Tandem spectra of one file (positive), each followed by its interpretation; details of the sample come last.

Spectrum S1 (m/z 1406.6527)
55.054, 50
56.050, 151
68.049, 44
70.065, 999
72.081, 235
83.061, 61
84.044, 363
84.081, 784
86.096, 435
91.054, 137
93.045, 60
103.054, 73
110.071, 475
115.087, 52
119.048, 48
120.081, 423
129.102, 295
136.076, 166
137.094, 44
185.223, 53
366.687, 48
Low-mass fragments fit 136.076 C8H10NO+, 129.102 C6H13N2O+, 120.081 C8H10N+, 115.087 C5H11N2O+, 110.071 C5H8N3+, 103.054 C8H7+, 93.045 C5H5N2+, 91.054 C7H7+, 86.096 C5H12N+, 84.081 C5H10N+, 84.044 C4H6NO+, 83.061 C4H7N2+, 72.081 C4H10N+, 70.065 C4H8N+, 56.050 C3H6N+, 55.054 C4H7+. tR 4.9 min.

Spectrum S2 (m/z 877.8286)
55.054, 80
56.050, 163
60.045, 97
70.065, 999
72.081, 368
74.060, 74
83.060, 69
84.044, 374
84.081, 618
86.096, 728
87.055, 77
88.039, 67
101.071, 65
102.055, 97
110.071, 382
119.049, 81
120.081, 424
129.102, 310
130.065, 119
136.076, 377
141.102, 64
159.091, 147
Low-mass fragments fit 159.091 C10H11N2+, 141.102 C7H13N2O+, 136.076 C8H10NO+, 130.065 C9H8N+, 129.102 C6H13N2O+, 120.081 C8H10N+, 110.071 C5H8N3+, 102.055 C4H8NO2+, 101.071 C4H9N2O+, 88.039 C3H6NO2+, 87.055 C3H7N2O+, 86.096 C5H12N+, 84.081 C5H10N+, 84.044 C4H6NO+, 83.060 C4H7N2+, 74.060 C3H8NO+, 72.081 C4H10N+, 70.065 C4H8N+, 60.045 C2H6NO+, 56.050 C3H6N+, 55.054 C4H7+. tR 5.0 min.

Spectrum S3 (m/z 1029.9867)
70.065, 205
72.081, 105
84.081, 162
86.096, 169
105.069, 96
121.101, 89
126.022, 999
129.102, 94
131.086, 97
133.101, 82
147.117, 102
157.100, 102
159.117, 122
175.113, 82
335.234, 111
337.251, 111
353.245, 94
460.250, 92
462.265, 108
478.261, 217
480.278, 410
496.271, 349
Low-mass fragments fit 159.117 C12H15+, 147.117 C11H15+, 133.101 C10H13+, 131.086 C10H11+, 129.102 C6H13N2O+, 121.101 C9H13+, 105.069 C8H9+, 86.096 C5H12N+, 84.081 C5H10N+, 72.081 C4H10N+, 70.065 C4H8N+. tR 5.2 min.

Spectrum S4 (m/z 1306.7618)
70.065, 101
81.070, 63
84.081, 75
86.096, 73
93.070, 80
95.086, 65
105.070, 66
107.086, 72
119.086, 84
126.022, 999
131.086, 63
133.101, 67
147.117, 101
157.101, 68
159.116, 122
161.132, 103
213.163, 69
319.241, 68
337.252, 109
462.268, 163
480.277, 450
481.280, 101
Low-mass fragments fit 161.132 C12H17+, 159.116 C12H15+, 157.101 C12H13+, 147.117 C11H15+, 133.101 C10H13+, 131.086 C10H11+, 119.086 C9H11+, 107.086 C8H11+, 105.070 C8H9+, 95.086 C7H11+, 93.070 C7H9+, 86.096 C5H12N+, 84.081 C5H10N+, 81.070 C6H9+, 70.065 C4H8N+. tR 5.2 min.

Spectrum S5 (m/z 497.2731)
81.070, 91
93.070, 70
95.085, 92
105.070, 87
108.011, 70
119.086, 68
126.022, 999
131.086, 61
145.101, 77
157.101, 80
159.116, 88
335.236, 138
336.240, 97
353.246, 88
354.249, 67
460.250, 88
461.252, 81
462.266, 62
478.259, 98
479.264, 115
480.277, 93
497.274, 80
Precursor loses H2O to 479.264. Low-mass fragments fit 159.116 C12H15+, 157.101 C12H13+, 145.101 C11H13+, 131.086 C10H11+, 119.086 C9H11+, 105.070 C8H9+, 95.085 C7H11+, 93.070 C7H9+, 81.070 C6H9+. tR 5.2 min.

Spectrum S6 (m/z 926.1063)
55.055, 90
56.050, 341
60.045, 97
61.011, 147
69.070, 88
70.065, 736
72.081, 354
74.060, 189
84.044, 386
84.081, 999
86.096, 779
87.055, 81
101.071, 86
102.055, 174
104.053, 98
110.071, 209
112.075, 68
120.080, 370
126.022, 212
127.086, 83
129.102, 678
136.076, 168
Low-mass fragments fit 136.076 C8H10NO+, 129.102 C6H13N2O+, 127.086 C6H11N2O+, 120.080 C8H10N+, 112.075 C6H10NO+, 110.071 C5H8N3+, 102.055 C4H8NO2+, 101.071 C4H9N2O+, 87.055 C3H7N2O+, 86.096 C5H12N+, 84.081 C5H10N+, 84.044 C4H6NO+, 74.060 C3H8NO+, 72.081 C4H10N+, 70.065 C4H8N+, 69.070 C5H9+, 60.045 C2H6NO+, 56.050 C3H6N+, 55.055 C4H7+. tR 5.5 min.

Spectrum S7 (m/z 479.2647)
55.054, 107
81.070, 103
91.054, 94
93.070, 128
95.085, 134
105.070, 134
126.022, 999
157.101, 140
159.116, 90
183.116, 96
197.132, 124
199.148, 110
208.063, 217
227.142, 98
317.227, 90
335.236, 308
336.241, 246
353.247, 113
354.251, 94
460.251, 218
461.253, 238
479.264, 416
Tentative composition C26H40NO5S+. Likely class: Steroids and steroid derivatives. What was isolated is the M+1 isotope of that ion. Estimated probability 0.88. tR 5.5 min.

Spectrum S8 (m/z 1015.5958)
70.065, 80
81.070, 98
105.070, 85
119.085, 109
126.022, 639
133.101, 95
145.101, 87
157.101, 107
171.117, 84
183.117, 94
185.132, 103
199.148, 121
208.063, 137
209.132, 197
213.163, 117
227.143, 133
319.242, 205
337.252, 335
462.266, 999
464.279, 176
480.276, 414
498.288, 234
Low-mass fragments fit 171.117 C13H15+, 157.101 C12H13+, 145.101 C11H13+, 133.101 C10H13+, 119.085 C9H11+, 105.070 C8H9+, 81.070 C6H9+, 70.065 C4H8N+. tR 6.3 min.

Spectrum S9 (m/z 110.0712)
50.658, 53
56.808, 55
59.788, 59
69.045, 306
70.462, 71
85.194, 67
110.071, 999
Composition C5H8N3+; not identified further. This scan alone may not settle the call. Estimated probability 0.98. tR 9.8 min.
Assigned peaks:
69.045: C3H5N2+ (C2H3N lost)
110.071: precursor

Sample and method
Organism or sample type: Mus musculus
MS platform: Q Exactive
Extract: 70% methanol
Material: gallbladder
Title: BAAT knockout mouse metabolome
